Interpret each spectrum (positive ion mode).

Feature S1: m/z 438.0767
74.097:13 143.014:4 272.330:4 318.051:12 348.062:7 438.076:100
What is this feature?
Tentative composition C16H21N3NaO6S2+. Another ion of the same compound would help confirm this. It comes off at 2.7 min.

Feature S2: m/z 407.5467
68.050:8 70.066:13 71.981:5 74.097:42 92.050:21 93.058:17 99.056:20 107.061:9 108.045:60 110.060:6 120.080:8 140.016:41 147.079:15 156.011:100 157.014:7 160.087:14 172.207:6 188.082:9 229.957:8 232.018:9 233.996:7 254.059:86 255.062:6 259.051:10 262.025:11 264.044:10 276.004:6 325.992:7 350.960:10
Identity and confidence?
Low-mass fragments fit 172.207 C11H26N+, 110.060 C6H8NO+, 108.045 C6H6NO+, 107.061 C6H7N2+, 99.056 C4H7N2O+, 92.050 C6H6N+. It comes off at 2.1 min.

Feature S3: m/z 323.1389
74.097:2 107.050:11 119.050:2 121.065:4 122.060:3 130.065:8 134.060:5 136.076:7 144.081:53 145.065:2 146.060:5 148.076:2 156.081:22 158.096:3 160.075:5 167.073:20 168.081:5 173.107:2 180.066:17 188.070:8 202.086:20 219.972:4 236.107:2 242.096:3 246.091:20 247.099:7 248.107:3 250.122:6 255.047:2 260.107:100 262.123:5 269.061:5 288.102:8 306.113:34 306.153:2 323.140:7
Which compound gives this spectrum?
Ion C19H19N2O3+, likely [M+H]+ of C19H18N2O3; structure open. It comes off at 2.1 min.
Assigned peaks: 107.050: C7H7O+; 130.065: C9H8N+; 134.060: C8H8NO+; 136.076: C8H10NO+; 144.081: C10H10N+; 146.060: C9H8NO+; 156.081: C11H10N+; 160.075: C10H10NO+; 167.073: C12H9N+•; 168.081: C12H10N+; 180.066: C9H10NO3+; 188.070: C11H10NO2+; 202.086: C12H12NO2+; 246.091: C17H12NO+; 250.122: C17H16NO+; 260.107: C18H14NO+; 262.123: C18H16NO+; 288.102: C19H14NO2+; 306.113: C19H16NO3+; 323.140: precursor

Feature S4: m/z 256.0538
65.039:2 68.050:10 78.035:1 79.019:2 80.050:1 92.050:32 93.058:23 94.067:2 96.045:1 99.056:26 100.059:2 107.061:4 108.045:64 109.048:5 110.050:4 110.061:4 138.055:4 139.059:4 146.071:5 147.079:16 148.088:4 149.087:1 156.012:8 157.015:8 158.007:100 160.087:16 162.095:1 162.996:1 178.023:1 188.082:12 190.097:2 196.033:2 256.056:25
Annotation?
Low-mass fragments fit 99.056 C4H7N2O+, 92.050 C6H6N+. It comes off at 2.1 min.

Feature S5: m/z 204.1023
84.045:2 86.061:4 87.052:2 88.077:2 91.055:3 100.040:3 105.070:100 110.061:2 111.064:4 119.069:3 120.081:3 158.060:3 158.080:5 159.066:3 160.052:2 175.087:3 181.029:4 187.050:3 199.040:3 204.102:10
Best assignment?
Tentative composition C12H14NO2+. It comes off at 1.8 min.
Assigned peaks: 86.061: C4H8NO+; 105.070: C8H9+; 204.102: precursor

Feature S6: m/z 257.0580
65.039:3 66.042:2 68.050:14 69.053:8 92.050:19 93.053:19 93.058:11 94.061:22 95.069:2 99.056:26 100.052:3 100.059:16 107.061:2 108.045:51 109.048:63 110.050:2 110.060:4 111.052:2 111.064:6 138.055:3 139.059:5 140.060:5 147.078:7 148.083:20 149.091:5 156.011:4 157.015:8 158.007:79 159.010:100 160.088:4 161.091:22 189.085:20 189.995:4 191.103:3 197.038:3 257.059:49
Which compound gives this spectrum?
Low-mass fragments fit 108.045 C6H6NO+, 99.056 C4H7N2O+, 92.050 C6H6N+. It comes off at 2.1 min.

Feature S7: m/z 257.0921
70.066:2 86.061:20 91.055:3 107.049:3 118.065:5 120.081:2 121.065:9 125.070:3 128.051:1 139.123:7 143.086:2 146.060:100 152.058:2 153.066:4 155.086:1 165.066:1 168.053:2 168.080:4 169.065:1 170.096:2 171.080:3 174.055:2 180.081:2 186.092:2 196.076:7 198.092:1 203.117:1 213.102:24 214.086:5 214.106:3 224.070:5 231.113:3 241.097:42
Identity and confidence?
Tentative composition C14H13N2O3+. It comes off at 2.0 min.
Assigned peaks: 86.061: C4H8NO+; 118.065: C8H8N+; 121.065: C8H9O+; 146.060: C9H8NO+; 153.066: C7H9N2O2+; 168.080: C12H10N+; 196.076: C13H10NO+; 213.102: C13H13N2O+; 214.086: C13H12NO2+

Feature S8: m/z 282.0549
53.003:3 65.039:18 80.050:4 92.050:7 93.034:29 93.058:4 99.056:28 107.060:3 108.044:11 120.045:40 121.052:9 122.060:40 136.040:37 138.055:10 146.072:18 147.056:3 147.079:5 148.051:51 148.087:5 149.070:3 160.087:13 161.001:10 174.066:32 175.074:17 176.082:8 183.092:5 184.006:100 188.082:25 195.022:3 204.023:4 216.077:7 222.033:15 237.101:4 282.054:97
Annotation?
[M+H]+ of C11H11N3O4S, probably N-[4-[(5-methyl-1,2-oxazol-3-yl)sulfamoyl]phenyl]formamide, Cc1cc(NS(=O)(=O)c2ccc(NC=O)cc2)no1. It comes off at 2.2 min.
Assigned peaks: 65.039: C5H5+; 92.050: C6H6N+; 93.034: C6H5O+; 99.056: C4H7N2O+; 108.044: C6H6NO+; 120.045: C7H6NO+; 122.060: C7H8NO+; 136.040: C7H6NO2+; 138.055: C7H8NO2+; 146.072: C8H8N3+; 148.051: C7H6N3O+; 148.087: C8H10N3+; 160.087: C9H10N3+; 161.001: C4H5N2O3S+; 174.066: C9H8N3O+; 175.074: C9H9N3O+•; 176.082: C9H10N3O+; 184.006: C7H6NO3S+; 188.082: C10H10N3O+; 204.023: C9H6N3OS+; 216.077: C11H10N3O2+; 222.033: C9H8N3O2S+; 282.054: precursor
Chance of each structure for C11H11N3O4S [M+H]+: N-[4-[(5-methyl-1,2-oxazol-3-yl)sulfamoyl]phenyl]formamide, Cc1cc(NS(=O)(=O)c2ccc(NC=O)cc2)no1, p=0.75; none of these, p=0.25

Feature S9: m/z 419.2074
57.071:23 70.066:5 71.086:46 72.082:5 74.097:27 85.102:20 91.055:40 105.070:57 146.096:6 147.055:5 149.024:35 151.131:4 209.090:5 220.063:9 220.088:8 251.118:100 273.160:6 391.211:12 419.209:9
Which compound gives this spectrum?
Tentative composition C24H27N4O3+. It comes off at 2.4 min.
Assigned peaks: 57.071: C4H9+; 70.066: C4H8N+; 71.086: C5H11+; 72.082: C4H10N+; 74.097: C4H12N+; 85.102: C6H13+; 91.055: C7H7+; 105.070: C8H9+; 146.096: C10H12N+; 147.055: C8H7N2O+; 149.024: C8H5O3+; 220.088: C14H10N3+; 251.118: C16H15N2O+; 273.160: C16H21N2O2+; 419.209: precursor

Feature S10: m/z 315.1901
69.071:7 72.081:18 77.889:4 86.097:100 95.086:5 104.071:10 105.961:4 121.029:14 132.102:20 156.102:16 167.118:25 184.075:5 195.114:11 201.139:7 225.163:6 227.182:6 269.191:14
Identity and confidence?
Tentative composition C18H24N3O2+. What was isolated is the M+1 isotope of that ion. It comes off at 3.0 min.

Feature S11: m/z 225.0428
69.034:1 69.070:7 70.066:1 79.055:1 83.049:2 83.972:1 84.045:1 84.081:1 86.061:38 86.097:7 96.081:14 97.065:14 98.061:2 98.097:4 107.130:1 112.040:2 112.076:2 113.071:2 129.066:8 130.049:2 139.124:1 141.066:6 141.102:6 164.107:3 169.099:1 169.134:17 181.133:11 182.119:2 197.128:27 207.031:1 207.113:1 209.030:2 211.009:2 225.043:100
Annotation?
Low-mass fragments fit 113.071 C5H9N2O+, 112.040 C5H6NO2+, 97.065 C6H9O+, 86.061 C4H8NO+, 69.070 C5H9+. It comes off at 0.4 min.

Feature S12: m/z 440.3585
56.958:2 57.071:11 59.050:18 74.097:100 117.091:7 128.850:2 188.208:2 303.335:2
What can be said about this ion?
Low-mass fragments fit 117.091 C6H13O2+, 74.097 C4H12N+. It comes off at 2.7 min.

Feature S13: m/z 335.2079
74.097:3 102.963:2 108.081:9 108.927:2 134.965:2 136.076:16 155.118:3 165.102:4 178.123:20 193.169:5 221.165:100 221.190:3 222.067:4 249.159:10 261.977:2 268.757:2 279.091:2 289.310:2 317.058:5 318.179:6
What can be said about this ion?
Tentative composition C17H27N4O3+. It comes off at 1.4 min.
Assigned peaks: 108.081: C7H10N+; 136.076: C8H10NO+; 178.123: C11H16NO+; 221.165: C13H21N2O+

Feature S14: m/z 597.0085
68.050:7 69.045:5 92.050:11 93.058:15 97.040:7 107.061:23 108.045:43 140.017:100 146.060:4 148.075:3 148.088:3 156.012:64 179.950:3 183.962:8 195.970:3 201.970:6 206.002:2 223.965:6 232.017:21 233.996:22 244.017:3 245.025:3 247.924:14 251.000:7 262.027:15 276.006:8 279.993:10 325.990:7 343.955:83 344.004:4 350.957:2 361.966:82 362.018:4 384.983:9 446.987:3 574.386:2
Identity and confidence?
Low-mass fragments fit 108.045 C6H6NO+, 107.061 C6H7N2+, 97.040 C4H5N2O+, 92.050 C6H6N+. It comes off at 2.1 min.

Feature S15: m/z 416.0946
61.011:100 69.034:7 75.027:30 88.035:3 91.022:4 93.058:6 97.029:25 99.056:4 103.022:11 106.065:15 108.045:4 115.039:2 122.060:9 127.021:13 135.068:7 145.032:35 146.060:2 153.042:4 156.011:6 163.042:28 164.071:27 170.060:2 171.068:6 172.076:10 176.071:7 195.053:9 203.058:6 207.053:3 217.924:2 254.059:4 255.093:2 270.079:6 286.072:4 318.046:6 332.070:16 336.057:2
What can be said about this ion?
Ion C16H22N3O6S2+, likely [M+H]+ of C16H21N3O6S2; structure open. It comes off at 2.7 min.
Assigned peaks: 61.011: C2H5S+; 69.034: C4H5O+; 75.027: C3H7S+; 97.029: C5H5O2+; 103.022: C4H7OS+; 106.065: C7H8N+; 108.045: C6H6NO+; 122.060: C7H8NO+; 127.021: C6H7OS+; 145.032: C6H9O2S+; 156.011: C6H6NO2S+; 163.042: C6H11O3S+; 164.071: C9H10NO2+; 172.076: C11H10NO+; 176.071: C10H10NO2+; 270.079: C12H16NO4S+; 286.072: C15H12NO5+; 332.070: C15H14N3O4S+
Chance of each structure for C16H21N3O6S2 [M+H]+: CSCC1OC(Nc2ccc(S(=O)(=O)Nc3cc(C)on3)cc2)C(O)C1O (in silico), p=0.17; none of these, p=0.83

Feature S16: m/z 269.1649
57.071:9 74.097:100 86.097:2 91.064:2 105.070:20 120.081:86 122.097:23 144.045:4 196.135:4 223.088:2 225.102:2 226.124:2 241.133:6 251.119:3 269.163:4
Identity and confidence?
Ion C17H21N2O+, likely [M+H]+ of C17H20N2O; structure open. It comes off at 2.6 min.
Assigned peaks: 57.071: C4H9+; 74.097: C4H12N+; 105.070: C8H9+; 120.081: C8H10N+; 122.097: C8H12N+; 144.045: C9H6NO+; 269.163: precursor

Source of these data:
Organism: Bacillus subtilis
Sample: treatment: sulfamethoxazole
Title: ChemProp2-Xenobiotic Metabolism
Accession: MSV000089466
